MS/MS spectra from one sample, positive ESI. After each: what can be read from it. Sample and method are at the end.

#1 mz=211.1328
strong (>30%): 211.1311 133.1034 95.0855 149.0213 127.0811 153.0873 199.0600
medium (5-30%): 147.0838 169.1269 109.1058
Fragments with one fitting formula: 95.0855 C7H11+. Retention 165 s.

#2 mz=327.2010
strong (>30%): 327.2007 [precursor] 133.0860 [C6H13O3+ from *CCOCCOCCO]
medium (5-30%): 89.0594 [C4H9O2+ from *CCOCCO] 177.1110 [C8H17O4+ from *CCOCCOCCOCCO] 221.1384 [C10H21O5+ from *CCOCCOCCOCCOCCO] 87.0434 [C4H7O2+] 107.0486 [C7H7O+] 283.1731 291.1978
weak (<5%): 309.1953
Likely heptaethylene glycol, OCCOCCOCCOCCOCCOCCOCCO (C14H30O8, [M+H]+). Likely class: Organooxygen compounds. Retention 166 s.
Chance of each structure for C14H30O8 [M+H]+: 0.88 heptaethylene glycol, OCCOCCOCCOCCOCCOCCOCCO; 0.12 other

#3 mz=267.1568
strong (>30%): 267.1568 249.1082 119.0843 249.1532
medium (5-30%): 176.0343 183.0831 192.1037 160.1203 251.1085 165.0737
No confident match or formula. Retention 166 s.

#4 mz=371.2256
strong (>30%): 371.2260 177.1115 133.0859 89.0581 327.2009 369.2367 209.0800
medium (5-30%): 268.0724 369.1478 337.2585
Ion formula C16H35O9+; adduct and structure open. A better scan would help confirm this. Much of the strong signal is not assigned to this ion. Retention 167 s.

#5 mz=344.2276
strong (>30%): 327.2005 [C14H31O8+ (loss of NH3)]
medium (5-30%): 133.0841 344.2270 [precursor] 328.2049 89.0575 177.1118 [C8H17O4+] 185.0798 [C9H13O4+] 211.0744
Ion formula probably C14H34NO8+. Another ion of the same compound would help confirm this. Retention 167 s.

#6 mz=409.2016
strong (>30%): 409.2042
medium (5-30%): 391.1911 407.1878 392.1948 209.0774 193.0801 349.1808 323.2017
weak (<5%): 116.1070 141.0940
Neutral losses: H2O to 391.1911, C2H4O2 to 349.1808, C3H2O3 to 323.2017. Retention 168 s.

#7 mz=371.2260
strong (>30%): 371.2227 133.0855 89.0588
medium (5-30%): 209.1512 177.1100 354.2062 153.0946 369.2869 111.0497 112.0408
Fragments with one fitting formula: 89.0588 C4H9O2+. Retention 168 s.

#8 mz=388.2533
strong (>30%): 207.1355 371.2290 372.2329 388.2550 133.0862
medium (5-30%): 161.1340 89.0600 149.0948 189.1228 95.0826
Ion formula probably C16H38NO9+. A better scan would help confirm this. Retention 168 s.

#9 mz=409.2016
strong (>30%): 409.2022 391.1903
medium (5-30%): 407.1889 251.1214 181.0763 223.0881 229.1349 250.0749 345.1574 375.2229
Neutral losses: H2O to 391.1903. Retention 169 s.

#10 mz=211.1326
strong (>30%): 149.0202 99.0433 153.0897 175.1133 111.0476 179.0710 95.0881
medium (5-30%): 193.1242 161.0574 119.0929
Ion formula C12H19O3+; adduct and structure open. A better scan would help confirm this. Much of the strong signal is not assigned to this ion. Retention 169 s.

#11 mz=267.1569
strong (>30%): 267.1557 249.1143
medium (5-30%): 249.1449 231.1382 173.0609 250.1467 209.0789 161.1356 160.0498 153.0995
Ion formula probably C13H24NaO4+. A better scan would help confirm this. Retention 170 s.

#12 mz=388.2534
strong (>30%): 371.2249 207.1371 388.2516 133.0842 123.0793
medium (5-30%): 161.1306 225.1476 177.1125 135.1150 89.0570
Ion formula probably C16H38NO9+. A better scan would help confirm this. Retention 170 s.

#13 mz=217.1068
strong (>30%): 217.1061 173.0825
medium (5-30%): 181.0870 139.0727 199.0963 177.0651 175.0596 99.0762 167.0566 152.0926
Ion formula probably C10H17O5+. A better scan would help confirm this. Much of the strong signal is not assigned to this ion. Retention 171 s.

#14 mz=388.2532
strong (>30%): 371.2254 [C16H35O9+ (loss of NH3)] 207.1374 [C13H19O2+] 388.2517 [precursor] 133.0859 [C6H13O3+ from *CCOCCOCCO] 372.2296
medium (5-30%): 189.1275 [C13H17O+] 208.1389 113.0605 [C6H9O2+] 177.1095 123.0816
Likely Octaethylene glycol, OCCOCCOCCOCCOCCOCCOCCOCCO (C16H34O9, [M+NH4]+). A better scan would help confirm this. Retention 171 s.
Chance of each structure for C16H34O9 [M+NH4]+: 0.71 Octaethylene glycol, OCCOCCOCCOCCOCCOCCOCCOCCO; 0.29 other

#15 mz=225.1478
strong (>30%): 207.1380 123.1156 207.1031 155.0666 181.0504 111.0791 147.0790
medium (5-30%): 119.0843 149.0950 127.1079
Neutral losses: H2O to 207.1380. Retention 172 s.

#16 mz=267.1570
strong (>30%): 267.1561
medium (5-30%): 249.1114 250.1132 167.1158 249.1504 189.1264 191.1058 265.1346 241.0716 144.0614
Ion formula C13H24NaO4+; adduct and structure open. A better scan would help confirm this. Retention 172 s.

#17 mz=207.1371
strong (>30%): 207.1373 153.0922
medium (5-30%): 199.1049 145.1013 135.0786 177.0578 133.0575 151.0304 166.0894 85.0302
Ion formula C13H19O2+; adduct and structure open. A better scan would help confirm this. Much of the strong signal is not assigned to this ion. Retention 172 s.

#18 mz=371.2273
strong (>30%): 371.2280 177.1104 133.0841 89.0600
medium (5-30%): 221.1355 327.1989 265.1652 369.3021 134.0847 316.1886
Ion formula C16H35O9+; adduct and structure open. Possibly formed in the source. Retention 173 s.

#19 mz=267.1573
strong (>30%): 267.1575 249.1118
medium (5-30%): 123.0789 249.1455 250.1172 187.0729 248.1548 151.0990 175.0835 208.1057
Ion formula probably C13H24NaO4+. A better scan would help confirm this. Retention 173 s.

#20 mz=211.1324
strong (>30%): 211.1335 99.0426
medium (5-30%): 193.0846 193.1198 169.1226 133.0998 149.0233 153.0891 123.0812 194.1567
Ion formula probably C12H19O3+. Retention 173 s.

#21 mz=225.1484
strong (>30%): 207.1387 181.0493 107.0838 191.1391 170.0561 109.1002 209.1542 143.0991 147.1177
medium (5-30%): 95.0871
Ion formula C13H21O3+; adduct and structure open. Much of the strong signal is not assigned to this ion. Retention 173 s.

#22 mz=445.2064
strong (>30%): 265.1430 [C15H21O4+]
medium (5-30%): 266.1468 193.0857 [C11H13O3+] 247.1320 [C15H19O3+] 194.0876 175.0722 234.1169 235.1353 395.2299 217.1202
Likely dihydrophaseic acid 4-O-glucoside, CC(C=CC1(O)C2(C)COC1(C)CC(OC1OC(CO)C(O)C(O)C1O)C2)=CC(=O)O or a close isomer (C21H32O10, [M+H]+). Retention 174 s.
Chance of each structure for C21H32O10 [M+H]+: 0.84 dihydrophaseic acid 4-O-glucoside, CC(C=CC1(O)C2(C)COC1(C)CC(OC1OC(CO)C(O)C(O)C1O)C2)=CC(=O)O; 0.16 other

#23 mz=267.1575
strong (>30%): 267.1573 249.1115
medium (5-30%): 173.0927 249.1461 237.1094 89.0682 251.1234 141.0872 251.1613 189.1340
Ion formula probably C15H23O4+. A better scan would help confirm this. Retention 175 s.

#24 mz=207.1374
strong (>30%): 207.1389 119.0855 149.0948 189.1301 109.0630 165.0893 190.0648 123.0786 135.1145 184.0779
Ion formula C13H19O2+; adduct and structure open. A better scan would help confirm this. Much of the strong signal is not assigned to this ion. Retention 175 s.

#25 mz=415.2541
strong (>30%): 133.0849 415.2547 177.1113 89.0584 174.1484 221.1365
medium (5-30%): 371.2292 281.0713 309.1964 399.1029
Likely Nonaethylene glycol, OCCOCCOCCOCCOCCOCCOCCOCCOCCO (C18H38O10, [M+H]+). Retention 175 s.

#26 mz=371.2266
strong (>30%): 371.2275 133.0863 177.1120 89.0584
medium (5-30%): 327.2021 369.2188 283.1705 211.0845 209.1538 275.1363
Ion formula probably C16H35O9+. Possibly formed in the source. Retention 177 s.

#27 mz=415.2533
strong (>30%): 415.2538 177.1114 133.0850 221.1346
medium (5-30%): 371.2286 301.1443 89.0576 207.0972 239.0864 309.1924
Likely Nonaethylene glycol, OCCOCCOCCOCCOCCOCCOCCOCCOCCO (C18H38O10, [M+H]+). Retention 177 s.

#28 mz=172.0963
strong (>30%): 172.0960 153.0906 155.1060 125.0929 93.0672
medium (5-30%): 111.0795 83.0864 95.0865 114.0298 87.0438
Ion formula probably C8H14NO3+. Much of the strong signal is not assigned to this ion. Retention 177 s.

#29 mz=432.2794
strong (>30%): 415.2524 [C18H39O10+ (loss of NH3)] 432.2769 [precursor] 133.0862 [C6H13O3+]
medium (5-30%): 89.0581 177.1100 416.2547 221.1367 249.1137 342.7202 219.1230 [C10H19O5+]
Tentatively Nonaethylene glycol, OCCOCCOCCOCCOCCOCCOCCOCCOCCO or a related isomer (C18H38O10, [M+NH4]+). This spectrum alone may not be enough to confirm it. Retention 179 s.
Chance of each structure for C18H38O10 [M+NH4]+: 0.48 Nonaethylene glycol, OCCOCCOCCOCCOCCOCCOCCOCCOCCO; 0.52 other

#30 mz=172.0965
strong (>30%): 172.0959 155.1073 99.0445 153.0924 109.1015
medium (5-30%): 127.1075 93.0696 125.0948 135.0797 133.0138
Ion formula probably C8H14NO3+. Retention 179 s.

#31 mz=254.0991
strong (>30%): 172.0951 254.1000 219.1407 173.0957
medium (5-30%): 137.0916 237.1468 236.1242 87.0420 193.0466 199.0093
Ion formula probably C10H17NNaO5+. Another ion of the same compound would help confirm this. Retention 179 s.

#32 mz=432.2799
strong (>30%): 415.2535 [C18H39O10+ (loss of NH3)] 133.0855 [C6H13O3+ from *CCOCCOCCO] 432.2814 [precursor]
medium (5-30%): 177.1114 [C8H17O4+ from *CCOCCOCCOCCO] 416.2597 89.0602 [C4H9O2+ from *CCOCCO] 371.2284 [C16H35O9+ from *OCCOCCOCCOCCOCCOCCOCCOCCO] 186.0757 [C8H12NO4+] 303.0851 178.1152
Likely Nonaethylene glycol, OCCOCCOCCOCCOCCOCCOCCOCCOCCO (C18H38O10, [M+NH4]+). Likely class: Organooxygen compounds. Retention 180 s.
Chance of each structure for C18H38O10 [M+NH4]+: 0.82 Nonaethylene glycol, OCCOCCOCCOCCOCCOCCOCCOCCOCCO; 0.18 other

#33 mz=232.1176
strong (>30%): 172.0958 [C8H14NO3+ (loss of C2H4O2)]
medium (5-30%): 214.1421 173.0963 98.9753 173.0575 130.0869 [C6H12NO2+] 196.1339 232.1195 [precursor] 123.1229 123.0810 [C8H11O+]
C10H18NO5+; most likely C10H17NO5 as [M+H]+. No structure assigned. Retention 180 s.

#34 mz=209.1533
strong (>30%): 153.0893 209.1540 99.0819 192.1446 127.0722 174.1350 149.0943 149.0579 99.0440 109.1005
Ion formula C13H21O2+; adduct and structure open. Much of the strong signal is not assigned to this ion. Retention 181 s.

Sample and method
Listed for the study as a whole: Homo sapiens, environmental samples
Acquired on: maXis
Preparation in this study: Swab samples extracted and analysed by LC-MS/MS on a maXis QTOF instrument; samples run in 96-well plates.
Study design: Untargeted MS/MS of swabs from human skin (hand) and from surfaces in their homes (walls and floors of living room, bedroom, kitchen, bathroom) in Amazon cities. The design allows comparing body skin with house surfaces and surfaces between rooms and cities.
Material: house wall surface
Data set: Amazon skin and environmental samples
Accession: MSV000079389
